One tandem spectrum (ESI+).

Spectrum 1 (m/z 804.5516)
TALL (20-100%): 804.5522 [C44H80NNaO8P+ (precursor)] 621.4823 146.9811 [C2H5NaO4P+]
MEDIUM (5-20%): 780.5444 775.5414 772.4803 745.4806 [C41H71NaO8P+] 629.5629 606.5430 597.4808 589.5508 [C37H74NaO3+] 581.0522 533.4417 522.5272 505.4242 501.2076 464.8996 441.2884 426.7338 415.2157 376.3087 276.1876 119.0815 98.0939
SHORT (0-5%): 627.5306 222.9780 221.1534 [C14H21O2+] 86.0953 [C5H12N+]
Interpretation: Best ion formula, uncertain: C44H80NNaO8P+. The call may need more than this one scan. (p = 0.51).

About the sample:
Organism: Homo sapiens
Acquired on: 6545 Q-TOF LC/MS
Dataset: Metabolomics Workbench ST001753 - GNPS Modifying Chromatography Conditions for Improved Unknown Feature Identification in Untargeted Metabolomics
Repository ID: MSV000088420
